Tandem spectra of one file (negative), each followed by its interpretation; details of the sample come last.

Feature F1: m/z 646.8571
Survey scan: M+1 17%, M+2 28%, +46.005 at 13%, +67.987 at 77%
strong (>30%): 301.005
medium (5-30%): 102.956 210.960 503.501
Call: Reads as inorganic or metal-containing ion. This scan alone may not settle the call. Confidence 0.78. Retention 10.7 min. Collision energy 40.

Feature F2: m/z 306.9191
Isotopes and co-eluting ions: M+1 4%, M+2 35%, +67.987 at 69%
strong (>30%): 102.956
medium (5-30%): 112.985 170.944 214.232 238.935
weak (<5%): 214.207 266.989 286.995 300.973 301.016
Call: Reads as inorganic or metal-containing ion. Confidence 0.80. Retention 10.7 min. Collision energy 40.

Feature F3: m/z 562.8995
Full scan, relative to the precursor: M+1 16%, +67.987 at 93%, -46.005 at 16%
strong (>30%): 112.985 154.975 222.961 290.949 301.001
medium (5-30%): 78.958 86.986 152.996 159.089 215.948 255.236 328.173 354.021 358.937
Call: Reads as inorganic or metal-containing ion. Confidence 0.80. Retention 10.7 min. Collision energy 40.

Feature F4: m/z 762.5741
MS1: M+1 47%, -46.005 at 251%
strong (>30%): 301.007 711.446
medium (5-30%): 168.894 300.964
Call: Ion formula probably C41H80NO11-. Another ion of the same compound would help confirm this. Retention 10.7 min. Collision energy 40.

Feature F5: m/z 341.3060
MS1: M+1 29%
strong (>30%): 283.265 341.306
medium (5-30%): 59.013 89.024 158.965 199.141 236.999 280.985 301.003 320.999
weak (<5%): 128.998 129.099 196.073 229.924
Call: Unassigned. Retention 10.7 min. Collision energy 40.

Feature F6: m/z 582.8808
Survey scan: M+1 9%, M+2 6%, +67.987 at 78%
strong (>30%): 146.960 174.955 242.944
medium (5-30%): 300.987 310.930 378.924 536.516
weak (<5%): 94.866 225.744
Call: Reads as inorganic or metal-containing ion. Confidence 0.80. Retention 10.7 min. Collision energy 40.

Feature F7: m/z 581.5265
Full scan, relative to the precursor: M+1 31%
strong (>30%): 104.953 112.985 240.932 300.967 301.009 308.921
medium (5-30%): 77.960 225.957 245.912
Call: Reads as inorganic or metal-containing ion. Confidence 0.80. Retention 10.7 min. Collision energy 40.

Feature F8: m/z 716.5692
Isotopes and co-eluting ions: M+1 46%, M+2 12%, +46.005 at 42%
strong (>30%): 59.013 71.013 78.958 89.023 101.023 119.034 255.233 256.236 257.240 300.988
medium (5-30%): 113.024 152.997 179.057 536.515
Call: C40H78NO9-; most likely C40H79NO9 as [M-H]-. No structure assigned. Confidence 0.71. Retention 10.7 min. Collision energy 40.
Peak assignments: m/z 536.515 C38H66N-; m/z 179.057 C9H9NO3-•; m/z 119.034 C4H7O4-; m/z 113.024 C5H5O3-; m/z 101.023 C4H5O3-; m/z 89.023 C3H5O3-; m/z 71.013 C3H3O2-; m/z 59.013 C2H3O2-

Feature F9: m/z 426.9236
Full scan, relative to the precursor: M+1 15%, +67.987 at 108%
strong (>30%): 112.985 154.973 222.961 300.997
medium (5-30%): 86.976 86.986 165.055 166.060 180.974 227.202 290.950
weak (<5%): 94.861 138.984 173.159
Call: Reads as inorganic or metal-containing ion. Confidence 0.80. Retention 10.7 min. Collision energy 40.

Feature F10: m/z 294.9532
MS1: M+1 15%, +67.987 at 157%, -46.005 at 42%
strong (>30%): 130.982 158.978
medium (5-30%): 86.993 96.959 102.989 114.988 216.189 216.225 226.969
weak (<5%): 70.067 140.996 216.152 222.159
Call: Reads as inorganic or metal-containing ion. Confidence 0.80. Retention 10.7 min. Collision energy 40.

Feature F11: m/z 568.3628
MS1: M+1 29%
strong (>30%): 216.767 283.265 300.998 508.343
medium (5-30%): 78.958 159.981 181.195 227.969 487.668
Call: Ion formula C27H55NO9P-; adduct and structure open. Retention 10.7 min. Collision energy 40.

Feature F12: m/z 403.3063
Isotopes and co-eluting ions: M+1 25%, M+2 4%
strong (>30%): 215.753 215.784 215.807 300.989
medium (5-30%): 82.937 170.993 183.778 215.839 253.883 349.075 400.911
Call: Ion formula probably C22H43O6-. Some main peaks are unassigned, so the spectrum may be mixed. Retention 10.7 min. Collision energy 40.

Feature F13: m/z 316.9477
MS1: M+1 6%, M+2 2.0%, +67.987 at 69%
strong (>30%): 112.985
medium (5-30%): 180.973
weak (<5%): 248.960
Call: Likely salt cluster ion: C5HO6F6Na2-. Confidence 0.95. Retention 10.7 min. Collision energy 40.

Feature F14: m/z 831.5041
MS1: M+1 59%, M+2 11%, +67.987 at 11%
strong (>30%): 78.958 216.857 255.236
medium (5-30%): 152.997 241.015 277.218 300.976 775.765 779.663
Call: Ion formula probably C43H76O13P-. Some main peaks are unassigned, so the spectrum may be mixed. Retention 10.7 min. Collision energy 40.

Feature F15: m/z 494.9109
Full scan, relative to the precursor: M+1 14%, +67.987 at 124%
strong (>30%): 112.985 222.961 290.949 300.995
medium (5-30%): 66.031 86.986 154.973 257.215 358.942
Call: Reads as inorganic or metal-containing ion. Confidence 0.80. Retention 10.7 min. Collision energy 40.

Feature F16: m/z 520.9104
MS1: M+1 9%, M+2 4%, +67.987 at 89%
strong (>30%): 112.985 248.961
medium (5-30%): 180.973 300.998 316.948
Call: Reads as inorganic or metal-containing ion. Confidence 0.80. Retention 10.7 min. Collision energy 40.

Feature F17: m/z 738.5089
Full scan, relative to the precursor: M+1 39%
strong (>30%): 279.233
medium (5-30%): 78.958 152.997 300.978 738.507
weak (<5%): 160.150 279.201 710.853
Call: Ion formula probably C39H74NNaO8P-. Another ion of the same compound would help confirm this. Retention 10.7 min. Collision energy 40.

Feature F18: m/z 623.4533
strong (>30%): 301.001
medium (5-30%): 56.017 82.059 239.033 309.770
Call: Ion formula probably C36H63O8-. This scan alone may not settle the call. The spectrum may be mixed. Retention 10.7 min. Collision energy 40.

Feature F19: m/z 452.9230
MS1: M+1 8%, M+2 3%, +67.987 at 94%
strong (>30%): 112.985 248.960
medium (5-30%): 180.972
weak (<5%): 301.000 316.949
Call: Reads as inorganic or metal-containing ion. Confidence 0.80. Retention 10.7 min. Collision energy 40.

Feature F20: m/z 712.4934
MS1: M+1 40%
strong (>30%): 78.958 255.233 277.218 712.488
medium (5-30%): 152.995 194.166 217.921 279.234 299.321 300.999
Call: C39H71NO8P-; most likely C39H72NO8P as [M-H]-. No structure assigned. Retention 10.7 min. Collision energy 40.

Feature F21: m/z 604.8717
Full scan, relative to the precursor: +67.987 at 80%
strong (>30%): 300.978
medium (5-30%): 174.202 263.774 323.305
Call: Reads as inorganic or metal-containing ion. Confidence 0.65. Retention 10.7 min. Collision energy 40.

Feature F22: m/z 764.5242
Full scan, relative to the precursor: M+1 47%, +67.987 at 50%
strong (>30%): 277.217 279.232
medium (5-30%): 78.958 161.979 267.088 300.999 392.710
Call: C43H75NO8P-; most likely C43H76NO8P as [M-H]-. No structure assigned. Class: Glycerophospholipids. Confidence 0.93. Retention 10.7 min. Collision energy 40.
Peak assignments: m/z 78.958 O3P-
Candidates for C43H76NO8P [M-H]-, with the chance of each: CCC=CCC=CCC=CCCCCCCCC(=O)OCC(COP(=O)(O)OCCN(C)C)OC(=O)CCCCCCCC=CCC=CCCCCC, p=0.30; none of these, p=0.70

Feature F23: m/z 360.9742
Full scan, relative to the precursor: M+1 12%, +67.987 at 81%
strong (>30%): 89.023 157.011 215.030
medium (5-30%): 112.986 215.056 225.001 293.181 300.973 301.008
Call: Tentative formulas, best first: C9H7N4O8P2- (score 0.59, explains 66%). If right, neutral C9H8N4O8P2, [M-H]-. Retention 10.7 min. Collision energy 40.

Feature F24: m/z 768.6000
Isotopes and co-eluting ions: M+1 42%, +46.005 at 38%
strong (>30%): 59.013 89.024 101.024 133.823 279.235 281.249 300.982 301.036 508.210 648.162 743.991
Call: Ion formula probably C44H82NO9-. Retention 10.7 min. Collision energy 40.

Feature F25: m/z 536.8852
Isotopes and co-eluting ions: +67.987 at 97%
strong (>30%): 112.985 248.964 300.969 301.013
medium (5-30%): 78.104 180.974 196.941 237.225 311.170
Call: Reads as inorganic or metal-containing ion. Confidence 0.80. Retention 10.8 min. Collision energy 40.

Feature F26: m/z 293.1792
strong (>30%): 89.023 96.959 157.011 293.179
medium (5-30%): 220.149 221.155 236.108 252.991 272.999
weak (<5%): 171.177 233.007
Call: Tentative formulas, best first: C14H29O4S- (score 0.77, explains 69%). If right, neutral C14H30O4S, [M-H]-. If C14H29O4S-: assigned ions: 96.959 HO4S-, 89.023 C3H5O3-. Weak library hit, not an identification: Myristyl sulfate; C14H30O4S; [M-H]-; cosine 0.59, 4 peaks. The spectrum may be mixed. Retention 10.8 min. Collision energy 40.

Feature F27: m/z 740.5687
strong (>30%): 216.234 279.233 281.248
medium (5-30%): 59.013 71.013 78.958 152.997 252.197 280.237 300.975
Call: Unassigned. The spectrum may be mixed. Retention 10.8 min. Collision energy 40.

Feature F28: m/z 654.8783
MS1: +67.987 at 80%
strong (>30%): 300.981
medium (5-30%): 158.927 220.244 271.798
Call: Reads as inorganic or metal-containing ion. Confidence 0.65. Retention 10.8 min. Collision energy 40.

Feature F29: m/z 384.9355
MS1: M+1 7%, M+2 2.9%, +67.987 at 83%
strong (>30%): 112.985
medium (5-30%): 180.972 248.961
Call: Likely salt cluster ion: C6O6F9Na2-. Confidence 0.96. Retention 10.8 min. Collision energy 40.

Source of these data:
Species: Triticum aestivum
Instrument: Thermo Q Exactive HF-X Orbitrap
Method: negative polarity, C18
Strain: Zhengmai 7698
Extract: 80% methanol
Material: grain
This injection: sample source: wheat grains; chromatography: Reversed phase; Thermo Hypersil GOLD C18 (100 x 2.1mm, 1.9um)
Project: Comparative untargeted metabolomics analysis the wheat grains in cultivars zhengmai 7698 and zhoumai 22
